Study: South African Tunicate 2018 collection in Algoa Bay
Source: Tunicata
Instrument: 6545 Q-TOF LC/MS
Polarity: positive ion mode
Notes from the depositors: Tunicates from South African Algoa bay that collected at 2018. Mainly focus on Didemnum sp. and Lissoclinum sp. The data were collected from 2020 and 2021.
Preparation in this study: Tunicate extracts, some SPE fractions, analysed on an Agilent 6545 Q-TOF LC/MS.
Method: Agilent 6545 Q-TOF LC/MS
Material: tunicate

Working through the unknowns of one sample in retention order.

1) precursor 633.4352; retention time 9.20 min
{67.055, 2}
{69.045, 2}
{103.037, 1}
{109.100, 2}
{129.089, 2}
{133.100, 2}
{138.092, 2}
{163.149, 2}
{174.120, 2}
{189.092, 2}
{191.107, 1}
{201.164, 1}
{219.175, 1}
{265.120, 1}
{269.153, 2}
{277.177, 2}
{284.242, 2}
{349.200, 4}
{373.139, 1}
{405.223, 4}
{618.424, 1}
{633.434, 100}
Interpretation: Tentative composition C35H62NaO8+. This scan alone may not settle the call.

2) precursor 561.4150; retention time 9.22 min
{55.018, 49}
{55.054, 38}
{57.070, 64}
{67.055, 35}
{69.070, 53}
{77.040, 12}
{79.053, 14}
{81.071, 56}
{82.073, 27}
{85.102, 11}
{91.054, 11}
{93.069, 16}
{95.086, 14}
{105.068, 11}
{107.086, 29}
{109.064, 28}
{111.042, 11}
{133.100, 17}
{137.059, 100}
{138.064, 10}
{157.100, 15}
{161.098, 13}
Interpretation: Tentative composition C34H57O6+.
Peaks:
- 55.018 = C3H3O+
- 55.054 = C4H7+
- 57.070 = C4H9+
- 67.055 = C5H7+
- 69.070 = C5H9+
- 81.071 = C6H9+
- 85.102 = C6H13+
- 91.054 = C7H7+
- 93.069 = C7H9+
- 95.086 = C7H11+
- 107.086 = C8H11+
- 109.064 = C7H9O+
- 133.100 = C10H13+
- 137.059 = C8H9O2+

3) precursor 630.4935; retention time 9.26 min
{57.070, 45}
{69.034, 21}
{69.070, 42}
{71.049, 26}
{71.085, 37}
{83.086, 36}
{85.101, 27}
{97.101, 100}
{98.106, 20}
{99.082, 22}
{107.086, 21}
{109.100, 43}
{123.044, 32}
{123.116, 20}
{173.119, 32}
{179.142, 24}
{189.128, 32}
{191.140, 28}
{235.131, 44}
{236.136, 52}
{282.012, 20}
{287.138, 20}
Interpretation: Tentative composition C35H68NO8+.
Peaks:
- 57.070 = C4H9+
- 69.070 = C5H9+
- 71.049 = C4H7O+
- 71.085 = C5H11+
- 83.086 = C6H11+
- 85.101 = C6H13+
- 97.101 = C7H13+
- 107.086 = C8H11+
- 123.044 = C7H7O2+
- 123.116 = C9H15+
- 173.119 = C12H15N+•

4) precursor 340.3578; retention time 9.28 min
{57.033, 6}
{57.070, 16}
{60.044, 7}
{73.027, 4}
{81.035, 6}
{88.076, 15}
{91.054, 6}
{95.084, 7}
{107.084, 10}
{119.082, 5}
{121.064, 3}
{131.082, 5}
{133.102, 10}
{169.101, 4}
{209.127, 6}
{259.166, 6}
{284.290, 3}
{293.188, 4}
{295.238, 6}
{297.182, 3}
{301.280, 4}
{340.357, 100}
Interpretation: Tentative composition C22H46NO+. Possibly formed in the source.

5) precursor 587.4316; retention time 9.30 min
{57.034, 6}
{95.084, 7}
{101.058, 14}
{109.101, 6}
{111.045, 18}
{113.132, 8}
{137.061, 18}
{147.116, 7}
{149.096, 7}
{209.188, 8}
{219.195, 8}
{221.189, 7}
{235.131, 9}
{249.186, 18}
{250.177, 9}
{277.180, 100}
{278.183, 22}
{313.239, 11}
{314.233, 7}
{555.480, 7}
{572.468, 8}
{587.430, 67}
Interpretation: By mass alone: 147.116 C11H15+, 113.132 C8H17+, 109.101 C8H13+, 57.034 C3H5O+.

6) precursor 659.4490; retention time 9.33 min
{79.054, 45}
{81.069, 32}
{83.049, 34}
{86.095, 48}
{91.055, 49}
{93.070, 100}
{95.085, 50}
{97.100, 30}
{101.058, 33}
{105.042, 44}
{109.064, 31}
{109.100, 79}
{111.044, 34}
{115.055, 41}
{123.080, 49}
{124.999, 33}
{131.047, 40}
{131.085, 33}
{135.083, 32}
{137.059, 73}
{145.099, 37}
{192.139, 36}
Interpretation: By mass alone: 131.085 C10H11+, 109.100 C8H13+, 95.085 C7H11+, 93.070 C7H9+, 91.055 C7H7+, 79.054 C6H7+.

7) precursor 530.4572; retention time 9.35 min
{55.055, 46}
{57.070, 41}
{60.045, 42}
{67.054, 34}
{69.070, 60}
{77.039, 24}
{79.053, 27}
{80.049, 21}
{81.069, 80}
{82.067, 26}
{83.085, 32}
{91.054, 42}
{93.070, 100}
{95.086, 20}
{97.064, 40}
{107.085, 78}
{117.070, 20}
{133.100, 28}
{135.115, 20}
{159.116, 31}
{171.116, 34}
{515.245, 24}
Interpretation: Ranked ion formulas (unconfirmed): C34H60NO3+ (83% of fragment height). Top candidate: [M+H]+ of C34H59NO3. Under C34H60NO3+: fragments: 171.116 C13H15+, 159.116 C12H15+, 117.070 C9H9+, 107.085 C8H11+, 97.064 C6H9O+, 95.086 C7H11+, 93.070 C7H9+, 91.054 C7H7+, 83.085 C6H11+, 81.069 C6H9+, 80.049 C5H6N+, 79.053 C6H7+, 77.039 C6H5+, 69.070 C5H9+, 67.054 C5H7+, 60.045 C2H6NO+, 57.070 C4H9+, 55.055 C4H7+.

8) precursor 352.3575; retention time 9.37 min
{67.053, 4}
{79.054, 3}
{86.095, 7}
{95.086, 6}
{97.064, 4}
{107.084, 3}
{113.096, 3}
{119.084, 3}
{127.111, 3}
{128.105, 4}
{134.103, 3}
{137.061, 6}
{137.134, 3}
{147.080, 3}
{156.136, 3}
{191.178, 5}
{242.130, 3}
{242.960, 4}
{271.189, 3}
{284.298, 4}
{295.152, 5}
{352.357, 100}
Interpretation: Tentative composition C23H46NO+. This scan alone may not settle the call.

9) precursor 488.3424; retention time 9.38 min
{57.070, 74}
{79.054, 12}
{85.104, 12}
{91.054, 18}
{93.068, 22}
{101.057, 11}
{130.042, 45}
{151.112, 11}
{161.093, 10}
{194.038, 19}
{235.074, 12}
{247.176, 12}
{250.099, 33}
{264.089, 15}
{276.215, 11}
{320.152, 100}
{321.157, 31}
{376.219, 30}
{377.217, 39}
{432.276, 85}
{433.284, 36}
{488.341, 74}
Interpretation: By mass alone: 91.054 C7H7+, 79.054 C6H7+, 57.070 C4H9+.

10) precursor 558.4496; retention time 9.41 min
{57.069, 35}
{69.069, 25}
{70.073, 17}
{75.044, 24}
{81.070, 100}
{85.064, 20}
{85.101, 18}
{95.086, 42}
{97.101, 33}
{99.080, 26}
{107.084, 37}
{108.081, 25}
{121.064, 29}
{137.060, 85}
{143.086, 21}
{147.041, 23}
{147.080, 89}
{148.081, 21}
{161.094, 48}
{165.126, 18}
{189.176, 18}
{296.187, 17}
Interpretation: By mass alone: 143.086 C11H11+, 108.081 C7H10N+, 99.080 C6H11O+, 97.101 C7H13+, 95.086 C7H11+, 85.101 C6H13+, 81.070 C6H9+, 75.044 C3H7O2+, 57.069 C4H9+.

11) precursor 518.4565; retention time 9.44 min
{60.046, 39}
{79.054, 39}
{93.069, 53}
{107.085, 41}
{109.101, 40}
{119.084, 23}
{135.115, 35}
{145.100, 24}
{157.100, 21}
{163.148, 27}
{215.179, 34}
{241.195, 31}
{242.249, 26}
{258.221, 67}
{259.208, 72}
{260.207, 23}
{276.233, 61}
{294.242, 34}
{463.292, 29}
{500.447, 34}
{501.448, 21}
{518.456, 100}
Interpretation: Tentative composition C33H60NO3+.
Peaks:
- 79.054 = C6H7+
- 93.069 = C7H9+
- 107.085 = C8H11+
- 109.101 = C8H13+
- 145.100 = C11H13+
- 163.148 = C12H19+
- 215.179 = C16H23+
- 241.195 = C18H25+
- 242.249 = C15H32NO+
- 258.221 = C18H28N+
- 276.233 = C18H30NO+
- 294.242 = C18H32NO2+
- 500.447 = C33H58NO2+ (loss of H2O)
- 518.456 = C33H60NO3+ precursor

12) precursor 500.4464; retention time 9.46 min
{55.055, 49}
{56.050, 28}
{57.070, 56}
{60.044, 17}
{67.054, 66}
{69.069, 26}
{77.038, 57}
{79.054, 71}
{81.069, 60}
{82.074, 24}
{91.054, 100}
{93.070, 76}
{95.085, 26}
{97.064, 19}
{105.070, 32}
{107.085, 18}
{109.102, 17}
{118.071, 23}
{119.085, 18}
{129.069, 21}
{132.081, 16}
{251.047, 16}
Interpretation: Tentative composition C33H58NO2+. Another ion of the same compound would help confirm this.
Peaks:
- 55.055 = C4H7+
- 56.050 = C3H6N+
- 57.070 = C4H9+
- 60.044 = C2H6NO+
- 67.054 = C5H7+
- 69.069 = C5H9+
- 77.038 = C6H5+
- 79.054 = C6H7+
- 81.069 = C6H9+
- 91.054 = C7H7+
- 93.070 = C7H9+
- 95.085 = C7H11+
- 105.070 = C8H9+
- 107.085 = C8H11+
- 109.102 = C8H13+
- 119.085 = C9H11+
- 129.069 = C10H9+
- 132.081 = C9H10N+

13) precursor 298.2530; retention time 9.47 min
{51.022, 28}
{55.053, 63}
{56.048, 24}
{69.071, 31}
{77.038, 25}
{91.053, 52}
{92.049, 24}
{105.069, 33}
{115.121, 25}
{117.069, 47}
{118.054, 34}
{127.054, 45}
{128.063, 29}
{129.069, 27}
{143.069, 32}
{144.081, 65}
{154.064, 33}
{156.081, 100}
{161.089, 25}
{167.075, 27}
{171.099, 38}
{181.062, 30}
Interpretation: Tentative composition C21H32N+.

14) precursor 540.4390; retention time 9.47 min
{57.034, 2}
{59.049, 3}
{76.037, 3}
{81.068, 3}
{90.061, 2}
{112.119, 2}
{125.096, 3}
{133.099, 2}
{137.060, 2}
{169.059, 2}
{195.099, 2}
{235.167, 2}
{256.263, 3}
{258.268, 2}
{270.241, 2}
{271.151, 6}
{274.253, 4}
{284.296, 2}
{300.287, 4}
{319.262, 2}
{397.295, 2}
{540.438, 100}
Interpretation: Tentative composition C33H59NNaO3+. Another ion of the same compound would help confirm this.
Peaks:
- 57.034 = C3H5O+
- 59.049 = C3H7O+
- 125.096 = C8H13O+
- 137.060 = C8H9O2+
- 195.099 = C9H16NaO3+
- 235.167 = C13H24NaO2+
- 256.263 = C16H34NO+
- 270.241 = C16H32NO2+
- 274.253 = C19H32N+
- 284.296 = C18H38NO+
- 397.295 = C24H40NNaO2+•
- 540.438 = C33H59NNaO3+ precursor

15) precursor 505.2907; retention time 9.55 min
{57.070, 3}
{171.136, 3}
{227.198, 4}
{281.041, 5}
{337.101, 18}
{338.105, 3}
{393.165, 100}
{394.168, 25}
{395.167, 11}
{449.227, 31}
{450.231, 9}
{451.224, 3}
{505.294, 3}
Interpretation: Mass differences fit C4H8 to 449.227. Ranked ion formulas (unconfirmed): C27H41N2O7+ (53% of fragment height).

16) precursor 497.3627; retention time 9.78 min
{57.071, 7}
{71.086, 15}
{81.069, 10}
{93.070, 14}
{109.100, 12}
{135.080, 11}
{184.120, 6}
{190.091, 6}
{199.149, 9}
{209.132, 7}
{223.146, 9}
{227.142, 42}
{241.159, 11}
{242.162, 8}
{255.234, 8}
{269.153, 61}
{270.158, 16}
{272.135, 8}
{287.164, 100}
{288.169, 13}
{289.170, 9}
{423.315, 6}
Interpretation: Tentative composition C32H49O4+.
Peaks:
- 71.086 = C5H11+
- 81.069 = C6H9+
- 93.070 = C7H9+
- 135.080 = C9H11O+
- 199.149 = C15H19+
- 209.132 = C16H17+
- 227.142 = C16H19O+
- 241.159 = C17H21O+
- 269.153 = C18H21O2+
- 287.164 = C18H23O3+

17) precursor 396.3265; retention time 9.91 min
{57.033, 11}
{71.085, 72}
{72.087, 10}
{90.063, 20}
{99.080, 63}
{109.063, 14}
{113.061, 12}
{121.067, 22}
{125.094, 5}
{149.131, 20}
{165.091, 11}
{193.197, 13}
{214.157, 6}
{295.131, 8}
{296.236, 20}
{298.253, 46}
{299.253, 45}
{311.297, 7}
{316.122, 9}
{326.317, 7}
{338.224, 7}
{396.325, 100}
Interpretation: By mass alone: 71.085 C5H11+. Ranked ion formulas (unconfirmed): C27H42NO+ (33% of fragment height).

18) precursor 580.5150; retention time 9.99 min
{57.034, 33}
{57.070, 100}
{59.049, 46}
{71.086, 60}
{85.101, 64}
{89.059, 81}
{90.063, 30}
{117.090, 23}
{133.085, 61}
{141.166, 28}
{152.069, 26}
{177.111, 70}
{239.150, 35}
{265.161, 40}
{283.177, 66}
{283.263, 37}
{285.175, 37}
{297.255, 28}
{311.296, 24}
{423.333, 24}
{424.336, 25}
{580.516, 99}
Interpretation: C32H70NO7+; most likely C32H66O7 as [M+NH4]+. No structure assigned.
Ranked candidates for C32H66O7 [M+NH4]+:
- CCCCCCCCCCOCCOCCOCCOCCOCCOCCOCCCCCCCCCC (0.29)
- CCCCCCCCCCCCCCCCOCCOCCOCCOCCOCCOCCOCCCC (0.19)
- CCCCCCCCCCCCOCCOCCOCCOCCOCCOCCOCCCCCCCC (0.09)
- CCCCCCCCCCCCCOCCOCCOCCOCCOCCOCCOCCCCCCC (0.06)
- CCCCCCCCCCCCCCCOCCOCCOCCOCCOCCOCCOCCCCC (0.06)
- other (0.31)
Peaks:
- 57.034 = C3H5O+
- 57.070 = C4H9+
- 59.049 = C3H7O+
- 71.086 = C5H11+
- 85.101 = C6H13+
- 117.090 = C6H13O2+
- 239.150 = C10H23O6+
- 283.263 = C18H35O2+
- 311.296 = C20H39O2+
- 423.333 = C22H47O7+
- 580.516 = C32H70NO7+ precursor

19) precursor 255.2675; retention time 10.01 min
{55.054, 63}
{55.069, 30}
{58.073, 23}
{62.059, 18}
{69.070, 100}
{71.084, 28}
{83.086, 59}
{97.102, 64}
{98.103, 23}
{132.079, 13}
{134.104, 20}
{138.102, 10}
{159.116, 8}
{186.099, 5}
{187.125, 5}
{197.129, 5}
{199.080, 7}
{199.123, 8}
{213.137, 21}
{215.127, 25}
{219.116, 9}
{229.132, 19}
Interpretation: Tentative composition C17H35O+.
Peaks:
- 55.054 = C4H7+
- 69.070 = C5H9+
- 83.086 = C6H11+
- 97.102 = C7H13+

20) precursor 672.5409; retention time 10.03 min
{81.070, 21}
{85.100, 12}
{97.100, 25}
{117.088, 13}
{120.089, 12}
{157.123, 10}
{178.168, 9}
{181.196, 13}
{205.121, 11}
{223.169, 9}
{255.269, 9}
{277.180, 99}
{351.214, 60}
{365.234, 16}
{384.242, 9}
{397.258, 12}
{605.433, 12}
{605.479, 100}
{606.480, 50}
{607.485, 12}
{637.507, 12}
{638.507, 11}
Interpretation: Tentative composition C38H74NO8+.
Peaks:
- 81.070 = C6H9+
- 97.100 = C7H13+
- 157.123 = C9H17O2+
- 181.196 = C13H25+
- 205.121 = C13H17O2+
- 223.169 = C14H23O2+
- 255.269 = C17H35O+
- 277.180 = C17H25O3+
- 365.234 = C21H33O5+
- 605.479 = C37H65O6+ (loss of CH9NO2)
- 637.507 = C38H69O7+ (loss of H2O + NH3)

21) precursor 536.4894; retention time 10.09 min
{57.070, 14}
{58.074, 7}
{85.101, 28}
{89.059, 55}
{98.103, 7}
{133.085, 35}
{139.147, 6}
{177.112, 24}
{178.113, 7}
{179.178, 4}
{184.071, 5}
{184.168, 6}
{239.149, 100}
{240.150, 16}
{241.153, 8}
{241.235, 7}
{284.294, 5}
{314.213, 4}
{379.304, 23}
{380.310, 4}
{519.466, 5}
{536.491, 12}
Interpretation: C30H66NO6+; most likely C30H62O6 as [M+NH4]+. No structure assigned.
Ranked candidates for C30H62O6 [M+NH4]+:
- CCCCCCCCCCOCCOCCOCCOCCOCCOCCCCCCCCCC (0.25)
- CCCCCCCCCCCCCCCCCCCCOCCOCCOCCOCCOCCO (in silico) (0.10)
- other (0.65)
Peaks:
- 57.070 = C4H9+
- 85.101 = C6H13+
- 139.147 = C10H19+
- 239.149 = C10H23O6+
- 284.294 = C18H38NO+
- 379.304 = C20H43O6+
- 536.491 = C30H66NO6+ precursor

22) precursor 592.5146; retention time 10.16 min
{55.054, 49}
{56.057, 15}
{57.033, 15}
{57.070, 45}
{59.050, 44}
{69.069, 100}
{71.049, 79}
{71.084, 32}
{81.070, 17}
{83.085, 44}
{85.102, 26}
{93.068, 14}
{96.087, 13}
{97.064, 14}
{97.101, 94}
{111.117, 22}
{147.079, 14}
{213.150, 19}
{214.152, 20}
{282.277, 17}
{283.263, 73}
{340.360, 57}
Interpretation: By mass alone: 111.117 C8H15+, 97.101 C7H13+, 83.085 C6H11+, 81.070 C6H9+, 71.049 C4H7O+, 69.069 C5H9+, 59.050 C3H7O+, 57.070 C4H9+, 57.033 C3H5O+, 55.054 C4H7+. Ranked ion formulas (unconfirmed): C33H70NO7+ (68% of fragment height).
